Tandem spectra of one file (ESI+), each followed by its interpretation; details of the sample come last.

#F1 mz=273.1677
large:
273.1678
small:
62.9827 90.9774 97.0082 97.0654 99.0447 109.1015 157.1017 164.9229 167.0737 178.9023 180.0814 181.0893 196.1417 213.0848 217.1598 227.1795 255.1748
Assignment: The ion is C12H26NaO5+. This ion alone may not settle the call. Retention time: 971 s. Energy setting: 27.5.

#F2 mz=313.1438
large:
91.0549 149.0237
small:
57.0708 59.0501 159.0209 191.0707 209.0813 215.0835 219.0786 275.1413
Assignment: [M+H]+ of C19H20O4; probably Benzyl butyl phthalate, CCCCOC(=O)c1ccccc1C(=O)OCc1ccccc1 or a near isomer. Likely class: Benzene and substituted derivatives. Retention time: 975 s. Energy setting: 27.5.
Chance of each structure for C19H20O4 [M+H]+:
- 0.83 Benzyl butyl phthalate, CCCCOC(=O)c1ccccc1C(=O)OCc1ccccc1
- 0.17 other

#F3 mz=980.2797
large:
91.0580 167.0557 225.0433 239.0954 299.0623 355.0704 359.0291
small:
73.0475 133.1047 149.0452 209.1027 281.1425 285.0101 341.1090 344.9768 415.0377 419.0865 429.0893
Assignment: Reads as siloxane background ion. Retention time: 975 s. Energy setting: 27.5.

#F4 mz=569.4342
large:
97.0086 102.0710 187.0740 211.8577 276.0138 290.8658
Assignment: The ion is C35H62KO3+. This ion alone may not settle the call. Much of the strong signal is not assigned to this ion. Retention time: 973 s. Energy setting: 27.5.

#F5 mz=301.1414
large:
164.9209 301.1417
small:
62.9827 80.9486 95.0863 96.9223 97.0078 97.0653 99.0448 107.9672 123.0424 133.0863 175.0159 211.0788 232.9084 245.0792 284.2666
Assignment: The ion is C16H22NaO4+. This ion alone may not settle the call. Retention time: 975 s. Energy setting: 27.5.

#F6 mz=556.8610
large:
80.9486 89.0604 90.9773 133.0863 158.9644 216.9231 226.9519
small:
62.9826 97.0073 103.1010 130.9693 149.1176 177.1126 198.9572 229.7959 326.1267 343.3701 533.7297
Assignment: Reads as inorganic or metal-containing ion. Retention time: 970 s. Energy setting: 27.5.

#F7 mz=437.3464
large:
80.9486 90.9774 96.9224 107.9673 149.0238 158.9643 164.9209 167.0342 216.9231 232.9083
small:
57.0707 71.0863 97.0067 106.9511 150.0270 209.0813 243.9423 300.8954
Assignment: The ion is C26H46NO4+. The selected precursor is its M+1 isotope peak. Retention time: 968 s. Energy setting: 27.5.

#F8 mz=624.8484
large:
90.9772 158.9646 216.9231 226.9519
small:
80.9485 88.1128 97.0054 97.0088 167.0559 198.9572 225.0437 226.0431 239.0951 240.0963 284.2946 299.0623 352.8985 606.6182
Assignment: Reads as inorganic or metal-containing ion. Retention time: 971 s. Energy setting: 27.5.

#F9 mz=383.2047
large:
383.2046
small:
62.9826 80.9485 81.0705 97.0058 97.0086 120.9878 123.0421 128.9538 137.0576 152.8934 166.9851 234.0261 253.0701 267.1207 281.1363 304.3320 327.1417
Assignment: Neutral losses: C4H8 to 327.1417. [M+Na]+ of C18H32O7; best candidate, uncertain: Tributyl citrate, CCCCOC(=O)CC(O)(CC(=O)OCCCC)C(=O)OCCCC. Likely class: Carboxylic acids and derivatives. Retention time: 967 s. Energy setting: 27.5.
Chance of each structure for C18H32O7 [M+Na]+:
- 0.62 Tributyl citrate, CCCCOC(=O)CC(O)(CC(=O)OCCCC)C(=O)OCCCC
- 0.07 tris(2-methylpropyl) 2-hydroxypropane-1,2,3-tricarboxylate, CC(C)COC(=O)CC(O)(CC(=O)OCC(C)C)C(=O)OCC(C)C
- 0.31 other

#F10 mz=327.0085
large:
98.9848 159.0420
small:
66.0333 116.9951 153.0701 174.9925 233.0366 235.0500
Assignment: Best ion formula, uncertain: C9H19Cl3O4P+. Retention time: 972 s. Energy setting: 27.5.

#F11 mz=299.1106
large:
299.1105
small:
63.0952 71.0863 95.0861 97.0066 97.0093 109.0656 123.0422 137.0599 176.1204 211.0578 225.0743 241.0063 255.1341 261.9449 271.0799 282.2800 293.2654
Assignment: Neutral losses: C2H4 to 271.0799. Tentatively Triethyl citrate, CCOC(=O)CC(O)(CC(=O)OCC)C(=O)OCC or a related isomer (C12H20O7, [M+Na]+). Retention time: 977 s. Energy setting: 27.5.

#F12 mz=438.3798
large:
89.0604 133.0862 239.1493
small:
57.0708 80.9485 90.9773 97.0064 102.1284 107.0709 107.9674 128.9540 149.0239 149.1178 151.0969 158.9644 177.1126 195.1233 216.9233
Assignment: Ion C23H52NO6+, likely [M+NH4]+ of C23H48O6; structure open. Likely class: Organooxygen compounds. Retention time: 967 s. Energy setting: 27.5.
Chance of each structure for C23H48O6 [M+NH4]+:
- 0.13 2-[2-[2-[2-(2-tridecoxyethoxy)ethoxy]ethoxy]ethoxy]ethanol, CCCCCCCCCCCCCOCCOCCOCCOCCOCCO
- 0.08 CCCCCCCCCCCC(C)OCCOCCOCCOCCOCCO (in silico)
- 0.03 CCCCCCCC(CCCCC)OCCOCCOCCOCCOCCO
- 0.76 other

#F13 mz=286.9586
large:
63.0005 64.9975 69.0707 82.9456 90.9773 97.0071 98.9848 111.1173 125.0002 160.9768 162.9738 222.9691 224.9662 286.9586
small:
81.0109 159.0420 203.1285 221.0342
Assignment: The ion is C6H13Cl3O4P+. The selected precursor is its M+2 isotope peak. The spectrum may be mixed. Retention time: 969 s. Energy setting: 27.5.

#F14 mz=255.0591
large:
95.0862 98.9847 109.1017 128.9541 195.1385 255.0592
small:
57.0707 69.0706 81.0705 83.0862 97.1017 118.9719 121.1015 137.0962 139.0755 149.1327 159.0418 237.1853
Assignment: No formula scored well. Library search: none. The spectrum may be mixed. Retention time: 971 s. Energy setting: 27.5.

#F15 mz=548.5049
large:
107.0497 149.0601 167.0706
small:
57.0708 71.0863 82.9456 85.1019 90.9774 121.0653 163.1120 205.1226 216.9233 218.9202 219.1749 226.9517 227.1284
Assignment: [M+NH4]+ of C35H62O3; probably Irganox 1076, CCCCCCCCCCCCCCCCCCOC(=O)CCc1cc(C(C)(C)C)c(O)c(C(C)(C)C)c1 or a near isomer. Likely class: Fatty Acyls. Retention time: 972 s. Energy setting: 27.5.
Chance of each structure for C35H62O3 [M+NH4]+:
- 0.83 Irganox 1076, CCCCCCCCCCCCCCCCCCOC(=O)CCc1cc(C(C)(C)C)c(O)c(C(C)(C)C)c1
- 0.17 other

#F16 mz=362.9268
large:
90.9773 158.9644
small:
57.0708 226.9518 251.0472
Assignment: Reads as salt cluster ion (C5H5O10Na6+). Retention time: 972 s. Energy setting: 27.5.

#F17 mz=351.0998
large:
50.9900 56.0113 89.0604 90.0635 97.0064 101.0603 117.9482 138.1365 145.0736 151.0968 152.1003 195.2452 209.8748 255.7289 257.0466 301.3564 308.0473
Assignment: The ion is C19H20KO4+. This ion alone may not settle the call. Retention time: 976 s. Energy setting: 27.5.

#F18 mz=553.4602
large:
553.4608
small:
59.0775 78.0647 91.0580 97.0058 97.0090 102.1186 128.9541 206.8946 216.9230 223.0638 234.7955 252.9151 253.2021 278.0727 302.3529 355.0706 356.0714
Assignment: The ion is C35H62NaO3+. This ion alone may not settle the call. Retention time: 974 s. Energy setting: 27.5.

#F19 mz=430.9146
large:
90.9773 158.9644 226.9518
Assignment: Reads as salt cluster ion (C6H6O12Na7+). Retention time: 972 s. Energy setting: 27.5.

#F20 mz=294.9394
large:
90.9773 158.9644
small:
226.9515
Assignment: Reads as inorganic or metal-containing ion. Retention time: 970 s. Energy setting: 27.5.

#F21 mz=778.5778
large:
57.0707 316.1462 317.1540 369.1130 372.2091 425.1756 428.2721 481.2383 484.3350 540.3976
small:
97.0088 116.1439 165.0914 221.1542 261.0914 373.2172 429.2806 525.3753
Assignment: By mass alone: 165.0914 C10H13O2+, 116.1439 C7H18N+. No formula scored well. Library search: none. Retention time: 962 s. Energy setting: 27.5.

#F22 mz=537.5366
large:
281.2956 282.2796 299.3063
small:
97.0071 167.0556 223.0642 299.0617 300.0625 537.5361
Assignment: [M+H]+ of C34H68N2O2; probably N-[2-(hexadecanoylamino)ethyl]hexadecanamide, CCCCCCCCCCCCCCCC(=O)NCCNC(=O)CCCCCCCCCCCCCCC or a near isomer. Likely class: Fatty Acyls. Retention time: 973 s. Energy setting: 27.5.
Chance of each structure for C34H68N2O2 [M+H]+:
- 0.73 N-[2-(hexadecanoylamino)ethyl]hexadecanamide, CCCCCCCCCCCCCCCC(=O)NCCNC(=O)CCCCCCCCCCCCCCC
- 0.04 2-hexyl-N-[2-(2-hexyldecanoylamino)ethyl]decanamide, CCCCCCCCC(CCCCCC)C(=O)NCCNC(=O)C(CCCCCC)CCCCCCCC
- 0.23 other

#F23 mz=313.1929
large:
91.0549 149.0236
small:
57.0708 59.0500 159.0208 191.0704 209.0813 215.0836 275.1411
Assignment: By mass alone: 91.0549 C7H7+. Commonly read as 91.0549 (benzyl or tropylium), though other structures fit. Tentative formulas, best first: C17H30O3P+ 0.23. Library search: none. The spectrum may be mixed. Retention time: 977 s. Energy setting: 27.5.

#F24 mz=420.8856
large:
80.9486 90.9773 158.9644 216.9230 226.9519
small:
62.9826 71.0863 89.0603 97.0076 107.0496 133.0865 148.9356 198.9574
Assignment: Reads as inorganic or metal-containing ion. Retention time: 975 s. Energy setting: 27.5.

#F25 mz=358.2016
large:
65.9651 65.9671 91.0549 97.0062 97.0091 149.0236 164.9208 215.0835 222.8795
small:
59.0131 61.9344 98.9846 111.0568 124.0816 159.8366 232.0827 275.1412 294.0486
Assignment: Best ion formula, uncertain: C21H28NO4+. This scan alone may not settle the call. Much of the strong signal is not assigned to this ion. Retention time: 967 s. Energy setting: 27.5.

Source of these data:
Species: Homo sapiens
MS platform: Thermo Q Exactive Orbitrap
Preparation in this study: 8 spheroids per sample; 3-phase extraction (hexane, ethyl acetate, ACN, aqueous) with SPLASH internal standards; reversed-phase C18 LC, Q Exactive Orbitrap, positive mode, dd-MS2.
Run details: treatment: adipogenic differentiation cocktail; strain: TERT-hWA; time: day 0; material: Adipocyte spheroids; extract: hexane phase; method: hexane phase; reversed phase C18; positive mode
Title: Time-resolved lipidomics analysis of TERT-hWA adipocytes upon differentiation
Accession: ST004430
